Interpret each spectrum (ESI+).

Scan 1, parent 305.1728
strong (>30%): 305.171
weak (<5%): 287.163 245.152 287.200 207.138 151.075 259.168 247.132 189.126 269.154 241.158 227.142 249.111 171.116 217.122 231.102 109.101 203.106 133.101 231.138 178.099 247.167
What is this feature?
Likely formula C16H26O4 ([M+Na]+, ion C16H26NaO4+). A better scan would help confirm this. Elutes at 8.3 min.
Assigned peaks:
- 305.171 = C16H26NaO4+ (precursor)
- 247.167 = C16H23O2+ (loss of H3NaO2)
- 245.152 = C16H21O2+ (loss of H5NaO2)
- 227.142 = C16H19O+ (loss of H7NaO3)
- 217.122 = C14H17O2+ (loss of C2H9NaO2)
- 207.138 = C13H19O2+ (loss of C3H7NaO2)
- 203.106 = C13H15O2+
- 189.126 = C13H17O+
- 178.099 = C11H14O2+•
- 171.116 = C13H15+
- 151.075 = C9H11O2+
- 133.101 = C10H13+
- 109.101 = C8H13+

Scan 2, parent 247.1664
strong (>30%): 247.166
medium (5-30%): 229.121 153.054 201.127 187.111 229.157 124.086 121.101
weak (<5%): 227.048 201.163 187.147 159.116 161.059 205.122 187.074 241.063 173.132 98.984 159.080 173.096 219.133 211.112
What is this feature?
Ion formula probably C12H19N6+. This spectrum alone may not be enough to confirm it. Elutes at 8.5 min.

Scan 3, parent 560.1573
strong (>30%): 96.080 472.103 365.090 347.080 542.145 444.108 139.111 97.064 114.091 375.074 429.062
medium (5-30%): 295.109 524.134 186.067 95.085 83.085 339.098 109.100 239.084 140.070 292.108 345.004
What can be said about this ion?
Neutral losses: H2O to 542.145, 2 H2O to 524.134. Small ions: 140.070 C7H10NO2+, 139.111 C9H15O+, 114.091 C6H12NO+, 109.100 C8H13+, 97.064 C6H9O+, 96.080 C6H10N+, 95.085 C7H11+, 83.085 C6H11+. Formula candidates: C30H27ClN3O6+, score 0.10. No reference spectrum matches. Elutes at 8.3 min.

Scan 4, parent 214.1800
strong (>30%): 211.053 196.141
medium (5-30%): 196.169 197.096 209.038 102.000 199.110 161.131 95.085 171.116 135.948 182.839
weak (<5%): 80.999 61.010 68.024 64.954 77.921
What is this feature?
Composition C12H24NO2+; not identified further. A better scan would help confirm this. Elutes at 7.6 min.

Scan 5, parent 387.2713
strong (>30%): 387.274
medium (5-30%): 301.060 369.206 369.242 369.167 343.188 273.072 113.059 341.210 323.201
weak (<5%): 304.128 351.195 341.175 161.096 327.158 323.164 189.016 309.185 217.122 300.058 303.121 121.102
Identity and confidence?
Small ions: 113.059 C6H9O2+. No formula scored well. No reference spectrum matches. Elutes at 7.6 min.

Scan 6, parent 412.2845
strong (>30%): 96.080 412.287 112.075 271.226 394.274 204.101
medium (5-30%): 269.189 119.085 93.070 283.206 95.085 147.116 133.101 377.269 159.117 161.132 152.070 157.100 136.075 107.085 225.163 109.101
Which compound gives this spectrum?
Small ions: 161.132 C12H17+, 157.100 C12H13+, 152.070 C8H10NO2+, 147.116 C11H15+, 136.075 C8H10NO+, 133.101 C10H13+, 119.085 C9H11+, 112.075 C6H10NO+, 109.101 C8H13+, 107.085 C8H11+, 96.080 C6H10N+, 95.085 C7H11+, 93.070 C7H9+. No formula scored well. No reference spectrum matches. Elutes at 8.2 min.

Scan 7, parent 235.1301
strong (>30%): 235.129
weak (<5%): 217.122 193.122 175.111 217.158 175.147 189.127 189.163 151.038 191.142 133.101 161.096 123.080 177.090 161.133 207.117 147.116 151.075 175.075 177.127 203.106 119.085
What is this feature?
Ion formula probably C12H20NaO3+. A better scan would help confirm this. Elutes at 7.5 min.

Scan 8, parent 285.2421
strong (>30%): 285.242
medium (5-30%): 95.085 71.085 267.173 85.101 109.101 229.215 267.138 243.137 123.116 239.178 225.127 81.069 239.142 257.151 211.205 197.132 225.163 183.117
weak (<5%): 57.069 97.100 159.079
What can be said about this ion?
Composition C17H33O3+; not identified further. Elutes at 8.9 min.

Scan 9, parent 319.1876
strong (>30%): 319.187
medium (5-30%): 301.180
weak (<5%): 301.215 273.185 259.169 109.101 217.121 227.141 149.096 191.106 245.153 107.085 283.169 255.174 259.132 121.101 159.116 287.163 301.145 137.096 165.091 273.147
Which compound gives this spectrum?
Small ions: 165.091 C10H13O2+, 159.116 C12H15+, 121.101 C9H13+, 109.101 C8H13+, 107.085 C8H11+. No formula scored well. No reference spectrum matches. Elutes at 8.5 min.

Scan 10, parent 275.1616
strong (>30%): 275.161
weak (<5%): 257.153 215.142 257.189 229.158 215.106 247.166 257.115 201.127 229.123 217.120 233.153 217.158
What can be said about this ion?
Composition C15H24NaO3+; not identified further. Another ion of the same compound would help confirm this. Elutes at 7.7 min.

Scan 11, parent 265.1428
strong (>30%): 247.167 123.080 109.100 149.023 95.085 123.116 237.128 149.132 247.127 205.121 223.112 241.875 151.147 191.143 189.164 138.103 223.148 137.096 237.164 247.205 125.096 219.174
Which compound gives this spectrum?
Ion formula probably C15H21O4+. Elutes at 8.8 min.
Assigned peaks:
- 205.121 = C13H17O2+ (loss of C2H4O2)
- 151.147 = C11H19+
- 149.132 = C11H17+
- 149.023 = C8H5O3+
- 137.096 = C9H13O+
- 125.096 = C8H13O+
- 123.116 = C9H15+
- 123.080 = C8H11O+
- 109.100 = C8H13+
- 95.085 = C7H11+

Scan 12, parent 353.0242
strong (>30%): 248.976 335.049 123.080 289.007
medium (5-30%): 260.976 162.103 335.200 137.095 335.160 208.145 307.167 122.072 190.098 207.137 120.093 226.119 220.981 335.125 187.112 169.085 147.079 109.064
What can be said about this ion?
Neutral losses: CH2O2 + H2O to 289.007. Small ions: 169.085 C9H13O3+, 147.079 C10H11O+, 123.080 C8H11O+, 109.064 C7H9O+. No formula scored well. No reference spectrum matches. Elutes at 7.4 min.

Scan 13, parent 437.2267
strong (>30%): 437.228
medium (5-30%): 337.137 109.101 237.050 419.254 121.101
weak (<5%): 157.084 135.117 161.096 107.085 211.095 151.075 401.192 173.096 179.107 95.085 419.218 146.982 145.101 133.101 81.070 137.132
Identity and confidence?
Small ions: 151.075 C9H11O2+, 133.101 C10H13+, 121.101 C9H13+, 109.101 C8H13+, 107.085 C8H11+, 95.085 C7H11+, 81.070 C6H9+. No formula scored well. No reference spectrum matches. Elutes at 8.4 min.

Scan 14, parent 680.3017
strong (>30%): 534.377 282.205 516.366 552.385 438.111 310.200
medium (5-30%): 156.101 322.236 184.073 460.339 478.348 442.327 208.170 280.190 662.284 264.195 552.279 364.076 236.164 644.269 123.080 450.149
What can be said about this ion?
Small ions: 156.101 C8H14NO2+, 123.080 C8H11O+. No formula scored well. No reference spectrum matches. Elutes at 8.1 min.

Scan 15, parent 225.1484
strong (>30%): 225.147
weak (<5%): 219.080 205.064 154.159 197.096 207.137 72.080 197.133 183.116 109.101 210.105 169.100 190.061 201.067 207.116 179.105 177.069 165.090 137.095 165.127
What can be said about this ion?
Composition C13H21O3+; not identified further. A better scan would help confirm this. Elutes at 7.4 min.

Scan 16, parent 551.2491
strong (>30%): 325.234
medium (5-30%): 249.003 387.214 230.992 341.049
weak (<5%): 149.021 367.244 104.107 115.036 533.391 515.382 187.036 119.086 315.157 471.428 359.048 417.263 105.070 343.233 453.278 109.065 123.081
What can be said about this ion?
Likely the lipid SQMG 14:0 (C23H44O11S, [M+Na]+). Elutes at 8.9 min.
Assigned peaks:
- 341.049 = C9H18NaO10S+
- 325.234 = C17H34NaO4+
- 249.003 = C6H10NaO7S+

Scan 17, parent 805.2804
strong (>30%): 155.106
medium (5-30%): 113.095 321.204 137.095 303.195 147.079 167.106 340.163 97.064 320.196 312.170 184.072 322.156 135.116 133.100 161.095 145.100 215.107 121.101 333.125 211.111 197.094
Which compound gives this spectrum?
Small ions: 167.106 C10H15O2+, 155.106 C9H15O2+, 147.079 C10H11O+, 137.095 C9H13O+, 135.116 C10H15+, 121.101 C9H13+, 113.095 C7H13O+, 97.064 C6H9O+. No formula scored well. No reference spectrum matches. Elutes at 7.5 min.

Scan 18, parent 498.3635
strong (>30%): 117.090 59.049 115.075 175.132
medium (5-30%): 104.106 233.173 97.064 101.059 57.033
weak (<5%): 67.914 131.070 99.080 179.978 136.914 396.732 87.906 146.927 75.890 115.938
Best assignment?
Likely formula C24H48O9 ([M+NH4]+, ion C24H52NO9+). Likely class: Organooxygen compounds. Elutes at 7.4 min.
Assigned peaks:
- 233.173 = C12H25O4+
- 175.132 = C9H19O3+
- 131.070 = C6H11O3+
- 117.090 = C6H13O2+
- 115.075 = C6H11O2+
- 101.059 = C5H9O2+
- 99.080 = C6H11O+
- 97.064 = C6H9O+
- 59.049 = C3H7O+
- 57.033 = C3H5O+

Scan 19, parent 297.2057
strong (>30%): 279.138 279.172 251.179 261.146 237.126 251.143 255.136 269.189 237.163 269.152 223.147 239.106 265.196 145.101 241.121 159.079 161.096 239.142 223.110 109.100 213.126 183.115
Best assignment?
Ion formula probably C17H29O4+. This spectrum alone may not be enough to confirm it. Elutes at 8.2 min.

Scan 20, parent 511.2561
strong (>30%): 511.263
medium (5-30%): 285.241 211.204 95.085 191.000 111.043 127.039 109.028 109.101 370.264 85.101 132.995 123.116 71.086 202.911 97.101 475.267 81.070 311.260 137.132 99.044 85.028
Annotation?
Small ions: 137.132 C10H17+, 127.039 C6H7O3+, 123.116 C9H15+, 111.043 C6H7O2+, 109.101 C8H13+, 109.028 C6H5O2+, 99.044 C5H7O2+, 95.085 C7H11+, 85.101 C6H13+, 85.028 C4H5O2+, 81.070 C6H9+, 71.086 C5H11+. No formula scored well. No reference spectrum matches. Elutes at 8.9 min.

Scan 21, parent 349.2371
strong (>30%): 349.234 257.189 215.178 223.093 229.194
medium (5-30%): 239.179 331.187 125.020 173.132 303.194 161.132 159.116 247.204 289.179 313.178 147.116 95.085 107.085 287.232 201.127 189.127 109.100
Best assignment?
Likely formula C21H32O4 ([M+H]+, ion C21H33O4+). Elutes at 8.2 min.
Assigned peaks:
- 349.234 = C21H33O4+ (precursor)
- 303.194 = C19H27O3+ (loss of C2H6O)
- 289.179 = C18H25O3+ (loss of C3H8O)
- 257.189 = C18H25O+ (loss of C3H8O3)
- 247.204 = C17H27O+
- 239.179 = C18H23+
- 229.194 = C17H25+
- 215.178 = C16H23+
- 201.127 = C14H17O+
- 189.127 = C13H17O+
- 173.132 = C13H17+
- 161.132 = C12H17+
- 159.116 = C12H15+
- 147.116 = C11H15+
- 109.100 = C8H13+
- 107.085 = C8H11+
- 95.085 = C7H11+

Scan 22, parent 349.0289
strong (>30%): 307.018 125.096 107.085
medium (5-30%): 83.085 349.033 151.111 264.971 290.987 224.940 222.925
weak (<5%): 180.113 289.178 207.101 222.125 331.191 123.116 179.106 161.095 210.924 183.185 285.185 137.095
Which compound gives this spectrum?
Neutral losses: C2H2O to 307.018. Small ions: 125.096 C8H13O+, 107.085 C8H11+, 83.085 C6H11+. Formula candidates: C14H14BrN4O2+, score 0.42. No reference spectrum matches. Elutes at 8.4 min.

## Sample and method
Source given for the study: environmental samples
MS platform: LTQ Orbitrap Elite
Material: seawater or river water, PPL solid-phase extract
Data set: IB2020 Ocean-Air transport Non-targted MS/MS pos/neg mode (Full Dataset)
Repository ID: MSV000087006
